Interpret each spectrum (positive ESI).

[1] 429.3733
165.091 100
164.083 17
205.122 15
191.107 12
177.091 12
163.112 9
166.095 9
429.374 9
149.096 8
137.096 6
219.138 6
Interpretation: C29H49O2+; most likely C29H48O2 as [M+H]+. No structure assigned. Class: Prenol lipids. Confidence 0.74. Retention time: 622 s.
Chance of each structure for C29H48O2 [M+H]+: C=C(C)CCCC(C)CCCC(C)CCCC1(C)CCc2c(C)c(O)c(C)c(C)c2O1: 30%; C=C(C)C(CCC(C)CCCC(C)C)CCC1(C)CCc2c(C)c(O)c(C)c(C)c2O1: 3%; something else: 67%
Annotated peaks: 429.374 = precursor; 219.138 = C14H19O2+; 205.122 = C13H17O2+; 191.107 = C12H15O2+; 177.091 = C11H13O2+; 165.091 = C10H13O2+; 164.083 = C10H12O2+•; 163.112 = C11H15O+; 149.096 = C10H13O+; 137.096 = C9H13O+

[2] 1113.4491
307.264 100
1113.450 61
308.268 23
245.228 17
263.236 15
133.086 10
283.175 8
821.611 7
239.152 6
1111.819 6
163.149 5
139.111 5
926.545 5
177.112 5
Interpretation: By mass alone: 163.149 C12H19+, 133.086 C6H13O3+. Formula: undetermined. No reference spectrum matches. Retention time: 744 s.

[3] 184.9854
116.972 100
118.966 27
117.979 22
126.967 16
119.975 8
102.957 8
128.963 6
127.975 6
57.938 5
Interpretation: Likely inorganic or metal-containing ion. Confidence 0.80. Retention time: 716 s.

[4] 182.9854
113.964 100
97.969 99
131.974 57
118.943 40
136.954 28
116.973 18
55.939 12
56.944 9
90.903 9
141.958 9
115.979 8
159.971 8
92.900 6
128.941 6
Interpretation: Likely inorganic or metal-containing ion. Confidence 0.80. Retention time: 822 s.

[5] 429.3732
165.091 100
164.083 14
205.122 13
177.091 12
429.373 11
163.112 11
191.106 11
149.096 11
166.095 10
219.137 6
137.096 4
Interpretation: C29H49O2+; most likely C29H48O2 as [M+H]+. No structure assigned. Class: Prenol lipids. Confidence 0.74. Retention time: 653 s.
Chance of each structure for C29H48O2 [M+H]+: C=C(C)CCCC(C)CCCC(C)CCCC1(C)CCc2c(C)c(O)c(C)c(C)c2O1: 30%; C=C(C)C(CCC(C)CCCC(C)C)CCC1(C)CCc2c(C)c(O)c(C)c(C)c2O1: 3%; something else: 67%
Annotated peaks: 429.373 = precursor; 219.137 = C14H19O2+; 205.122 = C13H17O2+; 191.106 = C12H15O2+; 177.091 = C11H13O2+; 165.091 = C10H13O2+; 164.083 = C10H12O2+•; 163.112 = C11H15O+; 149.096 = C10H13O+; 137.096 = C9H13O+

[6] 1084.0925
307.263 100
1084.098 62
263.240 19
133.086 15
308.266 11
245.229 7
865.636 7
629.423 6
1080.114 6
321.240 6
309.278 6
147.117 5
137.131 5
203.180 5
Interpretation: By mass alone: 147.117 C11H15+, 133.086 C6H13O3+. Formula: undetermined. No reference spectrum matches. Retention time: 772 s.

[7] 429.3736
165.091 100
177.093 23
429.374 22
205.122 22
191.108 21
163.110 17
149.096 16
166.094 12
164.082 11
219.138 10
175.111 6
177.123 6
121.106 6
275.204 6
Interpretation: Composition C29H49O2+; not identified further. This scan alone may not settle the call. Confidence 0.95. Retention time: 567 s.
Annotated peaks: 429.374 = precursor; 219.138 = C14H19O2+; 205.122 = C13H17O2+; 175.111 = C12H15O+; 165.091 = C10H13O2+; 149.096 = C10H13O+

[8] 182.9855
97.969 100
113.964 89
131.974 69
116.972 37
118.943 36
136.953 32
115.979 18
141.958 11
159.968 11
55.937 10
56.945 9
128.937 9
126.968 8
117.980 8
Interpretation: Likely inorganic or metal-containing ion. Confidence 0.80. Retention time: 801 s.

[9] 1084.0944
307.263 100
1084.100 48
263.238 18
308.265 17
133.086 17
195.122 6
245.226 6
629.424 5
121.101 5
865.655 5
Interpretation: By mass alone: 133.086 C6H13O3+, 121.101 C9H13+. Often a marker: 133.086 (polyethylene glycol unit); isomers are possible. Formula: undetermined. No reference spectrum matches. Retention time: 751 s.

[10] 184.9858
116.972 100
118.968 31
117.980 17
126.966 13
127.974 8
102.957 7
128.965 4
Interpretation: Likely inorganic or metal-containing ion. Confidence 0.80. Retention time: 719 s.

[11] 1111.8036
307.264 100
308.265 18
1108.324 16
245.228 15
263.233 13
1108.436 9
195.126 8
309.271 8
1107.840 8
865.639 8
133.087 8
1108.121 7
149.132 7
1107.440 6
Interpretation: By mass alone: 149.132 C11H17+, 133.087 C6H13O3+. Formula: undetermined. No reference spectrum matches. Retention time: 776 s.

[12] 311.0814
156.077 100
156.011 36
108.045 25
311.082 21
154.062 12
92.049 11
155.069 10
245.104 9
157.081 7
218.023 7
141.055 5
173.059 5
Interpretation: Likely Sulfadimethoxine, COc1cc(NS(=O)(=O)c2ccc(N)cc2)nc(OC)n1 (C12H14N4O4S, [M+H]+). Class: Benzene and substituted derivatives. Confidence 0.79. Retention time: 260 s.
Chance of each structure for C12H14N4O4S [M+H]+: Sulfadimethoxine, COc1cc(NS(=O)(=O)c2ccc(N)cc2)nc(OC)n1: 79%; sulphamoprine, COc1cc(OC)nc(NS(=O)(=O)c2ccc(N)cc2)n1: 9%; Sulfadoxine, COc1ncnc(NS(=O)(=O)c2ccc(N)cc2)c1OC: 5%; something else: 7%
Annotated peaks: 311.082 = precursor; 245.104 = C12H13N4O2+; 218.023 = C6H8N3O4S+ from *S(=O)(=O)Nc1cc(OC)nc(OC)n1; 156.077 = C6H10N3O2+ from *Nc1cc(OC)nc(OC)n1; 156.011 = C6H6NO2S+ from *S(=O)(=O)c1ccc(N)cc1; 155.069 = C8H11O3+; 154.062 = C6H8N3O2+ from *Nc1cc(OC)nc(OC)n1; 141.055 = C7H9O3+; 108.045 = C6H6NO+; 92.049 = C6H6N+ from *c1ccc(N)cc1

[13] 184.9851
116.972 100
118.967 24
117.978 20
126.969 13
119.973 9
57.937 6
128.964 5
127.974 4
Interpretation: Likely inorganic or metal-containing ion. Confidence 0.80. Retention time: 752 s.

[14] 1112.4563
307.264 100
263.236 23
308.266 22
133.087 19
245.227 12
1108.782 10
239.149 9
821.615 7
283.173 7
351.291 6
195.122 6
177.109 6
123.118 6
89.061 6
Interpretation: By mass alone: 123.118 C9H15+. Formula: undetermined. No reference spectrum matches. Retention time: 749 s.

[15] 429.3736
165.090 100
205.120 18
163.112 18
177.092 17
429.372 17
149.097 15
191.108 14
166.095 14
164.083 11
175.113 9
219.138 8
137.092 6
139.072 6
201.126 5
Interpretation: Composition C29H49O2+; not identified further. This scan alone may not settle the call. Confidence 0.95. Retention time: 569 s.
Annotated peaks: 429.372 = precursor; 219.138 = C14H19O2+; 191.108 = C12H15O2+; 165.090 = C10H13O2+; 164.083 = C10H12O2+•; 163.112 = C11H15O+

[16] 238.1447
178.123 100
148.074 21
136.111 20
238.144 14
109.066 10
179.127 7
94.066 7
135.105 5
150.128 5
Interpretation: C13H20NO3+; most likely C13H19NO3 as [M+H]+. No structure assigned. Confidence 0.86. Retention time: 324 s.
Annotated peaks: 238.144 = precursor; 178.123 = C11H16NO+; 150.128 = C10H16N+; 136.111 = C9H14N+; 109.066 = C7H9O+

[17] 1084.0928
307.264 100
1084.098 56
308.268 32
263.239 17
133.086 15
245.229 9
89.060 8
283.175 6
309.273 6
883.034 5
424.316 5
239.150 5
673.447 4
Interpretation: By mass alone: 133.086 C6H13O3+, 89.060 C4H9O2+. Often a marker: 133.086 (polyethylene glycol unit); isomers are possible. Formula: undetermined. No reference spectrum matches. Retention time: 780 s.

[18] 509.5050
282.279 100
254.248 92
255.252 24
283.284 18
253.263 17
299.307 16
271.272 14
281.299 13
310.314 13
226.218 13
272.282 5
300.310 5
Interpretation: Tentatively N-[2-(tetradecanoylamino)ethyl]hexadecanamide, CCCCCCCCCCCCCCCC(=O)NCCNC(=O)CCCCCCCCCCCCC or a related isomer (C32H64N2O2, [M+H]+). Class: Fatty Acyls. Confidence 0.50. Retention time: 670 s.
Chance of each structure for C32H64N2O2 [M+H]+: N-[2-(tetradecanoylamino)ethyl]hexadecanamide, CCCCCCCCCCCCCCCC(=O)NCCNC(=O)CCCCCCCCCCCCC: 50%; something else: 50%
Annotated peaks: 299.307 = C18H39N2O+; 282.279 = C18H36NO+; 254.248 = C16H32NO+; 253.263 = C16H33N2+

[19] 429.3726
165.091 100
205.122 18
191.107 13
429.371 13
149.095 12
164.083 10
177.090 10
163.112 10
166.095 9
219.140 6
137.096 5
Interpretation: Ion formula probably C29H49O2+. Confidence 0.58. Retention time: 593 s.
Chance of each structure: Cc1c(C)c2c(c(C)c1O)C=CC(C)(CCCC(C)CCCC(C)CCCC(C)C)O2 as [M+H]+: 30%; Tocopherylquinone, CC1=C(C)C(=O)C(CCC(C)(O)CCCC(C)CCCC(C)CCCC(C)C)=C(C)C1=O as [M+H-H2O]+: 7%; something else: 63%
Annotated peaks: 429.371 = precursor; 205.122 = C13H17O2+; 191.107 = C12H15O2+; 177.090 = C11H13O2+; 165.091 = C10H13O2+; 164.083 = C10H12O2+•; 163.112 = C11H15O+; 149.095 = C10H13O+; 137.096 = C9H13O+

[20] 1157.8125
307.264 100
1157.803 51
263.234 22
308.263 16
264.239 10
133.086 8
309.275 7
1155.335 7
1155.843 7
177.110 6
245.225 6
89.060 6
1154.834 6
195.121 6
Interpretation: By mass alone: 133.086 C6H13O3+, 89.060 C4H9O2+. Formula: undetermined. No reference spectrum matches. Retention time: 764 s.

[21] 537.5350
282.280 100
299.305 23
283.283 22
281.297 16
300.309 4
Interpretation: Tentatively N-[2-(hexadecanoylamino)ethyl]hexadecanamide, CCCCCCCCCCCCCCCC(=O)NCCNC(=O)CCCCCCCCCCCCCCC or a related isomer (C34H68N2O2, [M+H]+). Class: Fatty Acyls. Confidence 0.53. Retention time: 716 s.
Chance of each structure for C34H68N2O2 [M+H]+: N-[2-(hexadecanoylamino)ethyl]hexadecanamide, CCCCCCCCCCCCCCCC(=O)NCCNC(=O)CCCCCCCCCCCCCCC: 53%; something else: 47%
Annotated peaks: 299.305 = C18H39N2O+; 282.280 = C18H36NO+

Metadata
Acquired on: maXis
Run type: blank
Method: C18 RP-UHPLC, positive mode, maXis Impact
Title: GFOP - Food - Plate15 grain
Repository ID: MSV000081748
